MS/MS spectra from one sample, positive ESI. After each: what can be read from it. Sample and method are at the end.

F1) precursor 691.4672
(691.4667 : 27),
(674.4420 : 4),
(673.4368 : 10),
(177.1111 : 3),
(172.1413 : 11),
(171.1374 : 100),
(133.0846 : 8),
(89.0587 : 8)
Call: Tentatively CCCCCCCC(=O)OCCOCCOCCOCCOCCOCCOCCOCCOCCOCCOCCOCCO (C32H64O14, [M+NH4]+). What was isolated is the M+1 isotope of that ion. (p = 0.56). Observed at 308 s.

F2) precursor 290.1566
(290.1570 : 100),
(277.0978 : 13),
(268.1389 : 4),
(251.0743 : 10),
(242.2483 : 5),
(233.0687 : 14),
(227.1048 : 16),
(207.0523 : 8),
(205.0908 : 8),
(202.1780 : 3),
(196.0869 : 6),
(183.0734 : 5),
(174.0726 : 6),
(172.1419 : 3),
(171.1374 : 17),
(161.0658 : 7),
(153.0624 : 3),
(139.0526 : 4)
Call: No annotation. Observed at 304 s.

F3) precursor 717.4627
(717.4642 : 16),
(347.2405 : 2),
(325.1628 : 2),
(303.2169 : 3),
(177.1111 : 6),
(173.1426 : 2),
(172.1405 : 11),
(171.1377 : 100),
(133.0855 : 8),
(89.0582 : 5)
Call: [M+H]+ of C34H68O15, probably CCCCCCCC(=O)OCCOCCOCCOCCOCCOCCOCCOCCOCCOCCOCCOCCOCCO. (p = 0.74). Observed at 309 s.
Possible structures for C34H68O15 [M+H]+ (probability): CCCCCCCC(=O)OCCOCCOCCOCCOCCOCCOCCOCCOCCOCCOCCOCCOCCO: 0.74; other: 0.26
Peaks: 133.0855 C6H13O3+ (*CCOCCOCCO); 171.1377 C10H19O2+ (*CCOC(=O)CCCCCCC); 717.4642 precursor

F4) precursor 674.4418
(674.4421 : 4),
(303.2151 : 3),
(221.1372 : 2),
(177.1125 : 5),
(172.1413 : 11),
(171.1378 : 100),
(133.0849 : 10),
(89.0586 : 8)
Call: Tentative formulas, best first: C42H60NO6+ (86% of fragment height). By mass alone: 89.0586 C4H9O2+. Observed at 306 s.

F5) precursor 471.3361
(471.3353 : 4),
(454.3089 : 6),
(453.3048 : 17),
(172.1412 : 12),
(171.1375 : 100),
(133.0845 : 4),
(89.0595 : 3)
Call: Tentative formulas, best first: C24H47N4O3S+ (66% of fragment height). Observed at 300 s.

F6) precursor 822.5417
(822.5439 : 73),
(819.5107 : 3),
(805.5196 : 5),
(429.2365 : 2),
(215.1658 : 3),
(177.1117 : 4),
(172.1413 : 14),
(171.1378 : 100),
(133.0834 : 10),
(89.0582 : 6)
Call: [M+NH4]+ of C38H76O17, probably CCCCCCCC(=O)OCCOCCOCCOCCOCCOCCOCCOCCOCCOCCOCCOCCOCCOCCOCCO. (p = 0.73). Observed at 310 s.
Possible structures for C38H76O17 [M+NH4]+ (probability): CCCCCCCC(=O)OCCOCCOCCOCCOCCOCCOCCOCCOCCOCCOCCOCCOCCOCCOCCO: 0.73; CCCCC(CC)C(=O)OCCOCCOCCOCCOCCOCCOCCOCCOCCOCCOCCOCCOCCOCCOCCO: 0.04; other: 0.23
Peaks: 171.1378 C10H19O2+ (*CCOC(=O)CCCCCCC); 822.5439 precursor

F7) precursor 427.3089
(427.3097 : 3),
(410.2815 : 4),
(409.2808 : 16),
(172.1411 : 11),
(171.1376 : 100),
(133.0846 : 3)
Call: Tentative formulas, best first: C25H39N4O2+ (67% of fragment height). Observed at 300 s.

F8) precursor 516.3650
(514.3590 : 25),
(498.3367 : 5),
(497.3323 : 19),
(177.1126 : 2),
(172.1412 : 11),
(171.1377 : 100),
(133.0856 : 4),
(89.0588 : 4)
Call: Tentative formulas, best first: C26H50N3O7+ (54% of fragment height). Observed at 303 s.

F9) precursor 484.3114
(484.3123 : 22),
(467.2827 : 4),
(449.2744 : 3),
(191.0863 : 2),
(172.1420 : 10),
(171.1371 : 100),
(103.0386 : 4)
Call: [M+NH4]+ of C22H42O10, probably CCCCCCCC(=O)OCCOCCOCCOCCOCCOCCOCC(=O)O. (p = 0.77). Observed at 304 s.
Possible structures for C22H42O10 [M+NH4]+ (probability): CCCCCCCC(=O)OCCOCCOCCOCCOCCOCCOCC(=O)O: 0.77; other: 0.23
Peaks: 171.1371 C10H19O2+ (*CCOC(=O)CCCCCCC); 467.2827 C22H43O10+ (NH3 lost); 484.3123 precursor

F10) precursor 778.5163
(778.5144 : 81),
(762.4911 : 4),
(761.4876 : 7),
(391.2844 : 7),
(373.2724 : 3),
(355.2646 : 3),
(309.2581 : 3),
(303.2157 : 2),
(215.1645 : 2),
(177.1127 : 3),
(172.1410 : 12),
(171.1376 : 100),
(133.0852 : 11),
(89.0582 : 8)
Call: [M+NH4]+ of C36H72O16, probably CCCCCCCC(=O)OCCOCCOCCOCCOCCOCCOCCOCCOCCOCCOCCOCCOCCOCCO. (p = 0.72). Observed at 308 s.
Possible structures for C36H72O16 [M+NH4]+ (probability): CCCCCCCC(=O)OCCOCCOCCOCCOCCOCCOCCOCCOCCOCCOCCOCCOCCOCCO: 0.72; CCCCC(CC)C(=O)OCCOCCOCCOCCOCCOCCOCCOCCOCCOCCOCCOCCOCCOCCO: 0.04; other: 0.24
Peaks: 133.0852 C6H13O3+ (*CCOCCOCCO); 171.1376 C10H19O2+ (*CCOC(=O)CCCCCCC); 391.2844 C24H39O4+; 761.4876 C36H73O16+ (NH3 lost); 778.5144 precursor

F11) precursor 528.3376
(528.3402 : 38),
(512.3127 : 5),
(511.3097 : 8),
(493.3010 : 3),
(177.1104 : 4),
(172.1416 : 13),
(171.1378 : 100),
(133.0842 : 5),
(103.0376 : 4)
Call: Tentative composition C24H50NO11+. This scan alone may not settle the call. (p = 0.77). Observed at 305 s.
Peaks: 171.1378 C10H19O2+; 511.3097 C24H47O11+ (NH3 lost); 528.3402 precursor

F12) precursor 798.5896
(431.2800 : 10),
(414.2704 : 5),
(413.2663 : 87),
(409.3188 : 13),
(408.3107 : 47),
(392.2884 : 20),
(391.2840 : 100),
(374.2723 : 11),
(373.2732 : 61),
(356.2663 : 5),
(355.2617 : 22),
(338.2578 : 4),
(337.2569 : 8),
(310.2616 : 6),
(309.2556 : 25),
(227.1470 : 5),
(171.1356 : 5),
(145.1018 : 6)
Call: Tentative composition C48H80NO8+. This ion alone may not settle the call. (p = 0.89). Observed at 311 s.
Peaks: 145.1018 C11H13+; 309.2556 C23H33+; 337.2569 C17H37O6+; 355.2617 C24H35O2+; 373.2732 C24H37O3+; 391.2840 C24H39O4+; 408.3107 C24H42NO4+; 409.3188 C24H43NO4+•; 413.2663 C26H37O4+; 431.2800 C26H39O5+

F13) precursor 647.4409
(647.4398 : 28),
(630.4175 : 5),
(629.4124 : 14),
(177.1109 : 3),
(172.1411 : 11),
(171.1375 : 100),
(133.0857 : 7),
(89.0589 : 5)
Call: Tentative formulas, best first: C40H59N2O5+ (74% of fragment height). By mass alone: 89.0589 C4H9O2+. Observed at 308 s.

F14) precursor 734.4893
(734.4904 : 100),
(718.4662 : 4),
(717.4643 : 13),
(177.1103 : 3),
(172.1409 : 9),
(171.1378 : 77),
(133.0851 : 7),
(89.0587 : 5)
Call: [M+NH4]+ of C34H68O15, probably CCCCCCCC(=O)OCCOCCOCCOCCOCCOCCOCCOCCOCCOCCOCCOCCOCCO. Likely class: Fatty Acyls. (p = 0.74). Observed at 308 s.
Possible structures for C34H68O15 [M+NH4]+ (probability): CCCCCCCC(=O)OCCOCCOCCOCCOCCOCCOCCOCCOCCOCCOCCOCCOCCO: 0.74; CCCCC(CC)C(=O)OCCOCCOCCOCCOCCOCCOCCOCCOCCOCCOCCOCCOCCO: 0.04; other: 0.22
Peaks: 89.0587 C4H9O2+ (*CCOCCO); 133.0851 C6H13O3+ (*CCOCCOCCO); 171.1378 C10H19O2+ (*CCOC(=O)CCCCCCC); 717.4643 C34H69O15+ (NH3 lost); 734.4904 precursor

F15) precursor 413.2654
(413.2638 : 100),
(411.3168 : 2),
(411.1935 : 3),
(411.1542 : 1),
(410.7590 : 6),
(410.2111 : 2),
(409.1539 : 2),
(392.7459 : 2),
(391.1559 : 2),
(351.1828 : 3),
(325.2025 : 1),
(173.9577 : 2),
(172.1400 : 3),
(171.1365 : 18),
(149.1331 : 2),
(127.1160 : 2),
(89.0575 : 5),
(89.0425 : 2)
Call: Tentative composition C24H38NaO4+. This scan alone may not settle the call. Observed at 310 s.

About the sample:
Species: Homo sapiens
MS platform: maXis
Study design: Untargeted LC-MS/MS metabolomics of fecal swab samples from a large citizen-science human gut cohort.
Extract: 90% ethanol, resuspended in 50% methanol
Material: feces
Study: AmericanGut3K dataset
MassIVE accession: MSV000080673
